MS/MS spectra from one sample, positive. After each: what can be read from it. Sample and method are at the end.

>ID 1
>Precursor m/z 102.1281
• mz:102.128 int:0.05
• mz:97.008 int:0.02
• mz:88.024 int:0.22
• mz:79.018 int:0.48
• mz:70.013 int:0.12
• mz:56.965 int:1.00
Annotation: Best ion formula, uncertain: C6H16N+. This spectrum alone may not be enough to confirm it. Some main peaks are unassigned, so the spectrum may be mixed. It comes off at 21 s.

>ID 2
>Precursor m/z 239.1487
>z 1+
• mz:239.148 int:0.05 [C10H23O6+ (precursor)]
• mz:216.054 int:0.06
• mz:216.012 int:0.08
• mz:215.924 int:0.04
• mz:210.920 int:0.03
• mz:198.001 int:0.29
• mz:192.909 int:0.04
• mz:177.113 int:0.05 [C8H17O4+ (piece *CCOCCOCCOCCO)]
• mz:151.184 int:0.04
• mz:138.992 int:0.03
• mz:133.086 int:0.58 [C6H13O3+ (piece *CCOCCOCCO)]
• mz:102.971 int:0.04
• mz:89.060 int:1.00 [C4H9O2+ (piece *CCOCCO)]
• mz:84.960 int:0.24
• mz:61.030 int:0.04
• mz:56.966 int:0.06
Annotation: [M+H]+ of C10H22O6, probably pentaethylene glycol, OCCOCCOCCOCCOCCO. Likely class: Organooxygen compounds. Confidence 0.84. It comes off at 35 s.
Structure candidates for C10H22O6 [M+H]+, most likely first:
pentaethylene glycol, OCCOCCOCCOCCOCCO: 0.84
other: 0.16

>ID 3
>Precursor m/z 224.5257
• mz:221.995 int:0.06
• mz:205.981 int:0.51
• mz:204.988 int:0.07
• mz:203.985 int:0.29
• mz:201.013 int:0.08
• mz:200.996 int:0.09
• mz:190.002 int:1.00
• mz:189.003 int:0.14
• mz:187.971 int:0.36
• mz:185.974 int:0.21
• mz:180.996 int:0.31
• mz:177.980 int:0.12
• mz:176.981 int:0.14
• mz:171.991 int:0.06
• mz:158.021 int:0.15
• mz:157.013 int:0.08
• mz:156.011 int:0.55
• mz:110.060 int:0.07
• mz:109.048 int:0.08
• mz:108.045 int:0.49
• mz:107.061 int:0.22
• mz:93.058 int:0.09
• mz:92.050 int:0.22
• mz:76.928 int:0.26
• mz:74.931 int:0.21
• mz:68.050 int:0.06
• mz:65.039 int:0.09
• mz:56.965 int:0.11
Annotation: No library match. No formula scored well. It comes off at 175 s.

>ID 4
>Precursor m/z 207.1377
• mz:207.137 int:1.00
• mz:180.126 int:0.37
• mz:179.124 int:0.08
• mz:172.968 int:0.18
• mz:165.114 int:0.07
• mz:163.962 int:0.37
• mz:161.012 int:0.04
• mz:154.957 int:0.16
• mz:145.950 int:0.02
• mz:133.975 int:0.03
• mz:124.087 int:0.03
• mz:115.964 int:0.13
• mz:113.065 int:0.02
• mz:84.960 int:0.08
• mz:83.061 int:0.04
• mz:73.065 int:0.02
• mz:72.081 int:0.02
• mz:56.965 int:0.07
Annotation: Best ion formula, uncertain: C13H19O2+. This spectrum alone may not be enough to confirm it. Some main peaks are unassigned, so the spectrum may be mixed. It comes off at 206 s.

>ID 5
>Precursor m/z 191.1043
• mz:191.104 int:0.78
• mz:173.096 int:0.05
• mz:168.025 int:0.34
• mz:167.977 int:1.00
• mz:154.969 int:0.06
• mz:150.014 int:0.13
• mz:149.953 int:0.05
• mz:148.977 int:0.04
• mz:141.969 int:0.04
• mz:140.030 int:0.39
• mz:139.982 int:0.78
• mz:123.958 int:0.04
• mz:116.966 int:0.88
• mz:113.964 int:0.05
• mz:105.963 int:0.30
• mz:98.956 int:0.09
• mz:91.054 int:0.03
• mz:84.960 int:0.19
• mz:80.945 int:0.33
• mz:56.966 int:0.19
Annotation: Likely inorganic or metal-containing ion. Confidence 0.80. It comes off at 225 s.

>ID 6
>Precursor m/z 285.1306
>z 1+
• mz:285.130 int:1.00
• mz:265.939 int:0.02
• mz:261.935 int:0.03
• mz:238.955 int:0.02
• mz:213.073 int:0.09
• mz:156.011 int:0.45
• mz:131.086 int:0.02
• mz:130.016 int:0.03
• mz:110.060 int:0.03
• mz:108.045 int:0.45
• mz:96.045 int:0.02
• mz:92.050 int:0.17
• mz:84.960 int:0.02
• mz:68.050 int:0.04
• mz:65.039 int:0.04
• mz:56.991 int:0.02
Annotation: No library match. No formula scored well. Small ions: 110.060 C6H8NO+, 108.045 C6H6NO+, 68.050 C4H6N+, 65.039 C5H5+. It comes off at 244 s.

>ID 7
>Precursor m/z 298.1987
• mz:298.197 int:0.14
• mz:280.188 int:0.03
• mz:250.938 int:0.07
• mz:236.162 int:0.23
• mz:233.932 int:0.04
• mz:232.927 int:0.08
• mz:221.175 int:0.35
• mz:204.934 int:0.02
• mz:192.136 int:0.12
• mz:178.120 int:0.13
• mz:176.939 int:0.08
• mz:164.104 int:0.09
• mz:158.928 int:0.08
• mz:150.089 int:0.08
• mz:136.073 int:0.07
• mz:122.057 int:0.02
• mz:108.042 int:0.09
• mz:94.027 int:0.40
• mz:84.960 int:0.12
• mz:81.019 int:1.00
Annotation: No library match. Formula candidates: C14H29NNaO4+ (score 0.20, explains 71%). It comes off at 290 s.

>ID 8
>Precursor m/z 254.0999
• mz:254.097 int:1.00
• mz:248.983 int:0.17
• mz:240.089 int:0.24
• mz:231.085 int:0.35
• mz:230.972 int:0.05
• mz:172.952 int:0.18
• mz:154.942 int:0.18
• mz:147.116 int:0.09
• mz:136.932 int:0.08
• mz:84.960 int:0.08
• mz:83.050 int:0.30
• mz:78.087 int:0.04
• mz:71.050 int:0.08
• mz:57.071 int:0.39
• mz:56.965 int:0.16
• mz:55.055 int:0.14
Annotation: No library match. No formula scored well. Small ions: 83.050 C5H7O+, 71.050 C4H7O+, 57.071 C4H9+, 55.055 C4H7+. It comes off at 337 s.

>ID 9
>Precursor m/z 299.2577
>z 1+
• mz:299.258 int:0.36 [C18H35O3+ (precursor)]
• mz:281.247 int:0.13 [C18H33O2+ loss of H2O]
• mz:263.237 int:0.32 [C18H31O+ loss of 2 H2O]
• mz:245.226 int:0.37 [C18H29+ loss of 3 H2O]
• mz:175.148 int:0.10
• mz:165.128 int:0.10
• mz:155.143 int:0.12 [C10H19O+ loss of C8H16O2]
• mz:141.127 int:0.14 [C9H17O+ loss of C9H18O2]
• mz:137.096 int:0.10 [C9H13O+ loss of C9H22O2]
• mz:133.102 int:0.22 [C10H13+ loss of C8H22O3]
• mz:123.117 int:0.31 [C9H15+ loss of C9H20O3]
• mz:119.086 int:0.13 [C9H11+ loss of C9H24O3]
• mz:111.117 int:0.26 [C8H15+ loss of C10H20O3]
• mz:109.101 int:0.48 [C8H13+ loss of C10H22O3]
• mz:105.070 int:0.11 [C8H9+ loss of C10H26O3]
• mz:97.102 int:0.61 [C7H13+]
• mz:95.086 int:0.92 [C7H11+]
• mz:93.070 int:0.28 [C7H9+]
• mz:91.055 int:0.10 [C7H7+]
• mz:85.102 int:0.23 [C6H13+]
• mz:83.086 int:0.62 [C6H11+]
• mz:81.070 int:1.00 [C6H9+]
• mz:79.055 int:0.13 [C6H7+]
• mz:71.086 int:0.76 [C5H11+]
• mz:69.070 int:0.75 [C5H9+]
• mz:67.055 int:0.51 [C5H7+]
• mz:57.071 int:0.91 [C4H9+]
• mz:55.055 int:0.57 [C4H7+]
Annotation: Likely formula C18H34O3 ([M+H]+, ion C18H35O3+). Confidence 0.83. It comes off at 359 s.
Structure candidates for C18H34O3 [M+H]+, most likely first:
9-Oxooctadecanoic acid, CCCCCCCCCC(=O)CCCCCCCC(=O)O: 0.30
10-Oxooctadecanoic acid, CCCCCCCCC(=O)CCCCCCCCC(=O)O: 0.05
FA 18:1+1O, CCCCCCCCC1OC1CCCCCCCC(=O)O: 0.04
other: 0.61

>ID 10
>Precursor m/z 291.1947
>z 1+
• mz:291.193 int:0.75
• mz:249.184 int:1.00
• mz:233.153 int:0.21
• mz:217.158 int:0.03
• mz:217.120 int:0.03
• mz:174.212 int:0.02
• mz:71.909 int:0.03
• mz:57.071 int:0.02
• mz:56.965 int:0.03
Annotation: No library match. Formula candidates: C18H27O3+ (score 0.65, explains 67%). Assuming C18H27O3+: peaks explained: 249.184 C16H25O2+, 233.153 C15H21O2+. Precursor loses C2H2O to 249.184. It comes off at 372 s.

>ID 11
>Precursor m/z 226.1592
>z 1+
• mz:226.159 int:1.00 [C16H20N+ (precursor)]
• mz:224.257 int:0.01
• mz:205.954 int:0.01
• mz:202.950 int:0.03
• mz:193.946 int:0.11
• mz:184.940 int:0.03
• mz:170.096 int:0.05 [C12H12N+ loss of C4H8]
• mz:162.007 int:0.01
• mz:161.968 int:0.01
• mz:150.885 int:0.01
• mz:149.120 int:0.01
• mz:148.112 int:0.01 [C10H14N+ loss of C6H6]
• mz:134.959 int:0.01
• mz:134.096 int:0.22 [C9H12N+ loss of C7H8]
• mz:116.972 int:0.01
• mz:93.057 int:0.01
• mz:92.050 int:0.01
• mz:91.054 int:0.01 [C7H7+ loss of C9H13N]
• mz:86.082 int:0.01
• mz:84.960 int:0.01
• mz:57.071 int:0.05 [C4H9+ loss of C12H11N]
• mz:56.965 int:0.03
• mz:56.063 int:0.01
Annotation: Best ion formula, uncertain: C16H20N+. This spectrum alone may not be enough to confirm it. Confidence 0.78. It comes off at 428 s.

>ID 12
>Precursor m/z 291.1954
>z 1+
• mz:291.193 int:0.09 [C18H27O3+ (precursor)]
• mz:259.169 int:0.45 [C17H23O2+ loss of CH4O]
• mz:235.132 int:0.66
• mz:207.977 int:0.05
• mz:203.106 int:0.92 [C13H15O2+ loss of C5H12O]
• mz:179.070 int:0.38 [C10H11O3+ loss of C8H16]
• mz:169.159 int:0.05 [C11H21O+ loss of C7H6O2]
• mz:147.044 int:1.00 [C9H7O2+ loss of C9H20O]
• mz:108.970 int:0.05
• mz:91.055 int:0.07 [C7H7+]
• mz:73.047 int:0.05
• mz:57.071 int:0.87 [C4H9+]
• mz:56.965 int:0.11
Annotation: [M+H]+ of C18H26O3; best candidate, uncertain: COC(=O)C=Cc1cc(C(C)(C)C)c(O)c(C(C)(C)C)c1. Confidence 0.56. It comes off at 431 s.
Structure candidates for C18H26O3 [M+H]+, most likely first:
COC(=O)C=Cc1cc(C(C)(C)C)c(O)c(C(C)(C)C)c1: 0.56
COC(=O)C=Cc1cc(C(C)(C)C)cc(C(C)(C)C)c1O: 0.09
other: 0.35

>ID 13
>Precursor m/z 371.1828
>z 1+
• mz:371.182 int:1.00 [C20H28NaO5+ (precursor)]
• mz:358.650 int:0.02
• mz:259.057 int:0.15 [C12H12NaO5+ loss of C8H16]
• mz:182.118 int:0.10
• mz:155.107 int:0.02 [C9H15O2+]
• mz:116.033 int:0.02
• mz:69.070 int:0.02 [C5H9+]
Annotation: Best ion formula, uncertain: C20H28NaO5+. Confidence 0.68. It comes off at 435 s.

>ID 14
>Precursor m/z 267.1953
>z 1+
• mz:267.195 int:0.16 [C16H27O3+ (precursor)]
• mz:211.133 int:1.00 [C12H19O3+ loss of C4H8]
• mz:194.125 int:0.05
• mz:193.123 int:0.23 [C12H17O2+ loss of C4H10O]
• mz:165.128 int:0.11 [C11H17O+ loss of C5H10O2]
• mz:155.070 int:0.33 [C8H11O3+ loss of C8H16]
• mz:149.012 int:0.06
• mz:145.824 int:0.03
• mz:137.096 int:0.05 [C9H13O+ loss of C7H14O2]
• mz:137.060 int:0.16 [C8H9O2+ loss of C8H18O]
• mz:111.044 int:0.19 [C6H7O2+ loss of C10H20O]
• mz:109.101 int:0.03
• mz:109.065 int:0.05 [C7H9O+ loss of C9H18O2]
• mz:99.044 int:0.04
• mz:95.086 int:0.07 [C7H11+ loss of C9H16O3]
• mz:83.050 int:0.04 [C5H7O+ loss of C11H20O2]
• mz:81.070 int:0.07 [C6H9+ loss of C10H18O3]
• mz:69.071 int:0.03
• mz:67.055 int:0.04
• mz:57.071 int:0.44 [C4H9+]
• mz:57.034 int:0.04
• mz:56.966 int:0.13
• mz:55.055 int:0.04
Annotation: Likely formula C16H26O3 ([M+H]+, ion C16H27O3+). Confidence 0.84. It comes off at 470 s.

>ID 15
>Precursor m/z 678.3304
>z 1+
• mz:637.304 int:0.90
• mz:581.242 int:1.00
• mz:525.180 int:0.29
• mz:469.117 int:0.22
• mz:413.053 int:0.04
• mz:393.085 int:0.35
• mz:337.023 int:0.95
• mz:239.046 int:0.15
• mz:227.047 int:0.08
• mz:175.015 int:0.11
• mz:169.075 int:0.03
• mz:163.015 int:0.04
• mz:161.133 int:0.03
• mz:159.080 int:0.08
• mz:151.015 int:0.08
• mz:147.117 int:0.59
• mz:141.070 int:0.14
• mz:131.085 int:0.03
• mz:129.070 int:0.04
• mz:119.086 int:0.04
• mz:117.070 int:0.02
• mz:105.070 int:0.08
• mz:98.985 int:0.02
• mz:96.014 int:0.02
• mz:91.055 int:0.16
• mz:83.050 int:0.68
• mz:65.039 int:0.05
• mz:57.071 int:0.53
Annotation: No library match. No formula scored well. Small ions: 147.117 C11H15+, 141.070 C11H9+, 105.070 C8H9+, 91.055 C7H7+, 83.050 C5H7O+, 57.071 C4H9+. It comes off at 491 s.

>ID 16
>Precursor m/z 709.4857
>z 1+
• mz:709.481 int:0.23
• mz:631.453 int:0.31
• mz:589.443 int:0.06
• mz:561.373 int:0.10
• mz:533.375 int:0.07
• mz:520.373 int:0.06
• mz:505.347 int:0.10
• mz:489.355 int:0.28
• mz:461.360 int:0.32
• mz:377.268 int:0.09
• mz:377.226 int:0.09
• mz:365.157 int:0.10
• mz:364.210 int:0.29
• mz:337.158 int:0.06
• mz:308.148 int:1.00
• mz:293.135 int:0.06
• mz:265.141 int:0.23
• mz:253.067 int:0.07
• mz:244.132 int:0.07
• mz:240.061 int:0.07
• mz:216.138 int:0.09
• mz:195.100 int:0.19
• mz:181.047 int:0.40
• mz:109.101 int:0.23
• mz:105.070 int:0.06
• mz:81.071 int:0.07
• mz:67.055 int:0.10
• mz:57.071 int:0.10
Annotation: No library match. No formula scored well. Small ions: 109.101 C8H13+, 105.070 C8H9+, 81.071 C6H9+, 67.055 C5H7+, 57.071 C4H9+. It comes off at 575 s.

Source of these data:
Instrument: Q Exactive Plus
Sample: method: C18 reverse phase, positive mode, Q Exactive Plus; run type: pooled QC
Title: Universtiy of Oklahoma USA soils 2019
Keywords: soil, citizen science
MassIVE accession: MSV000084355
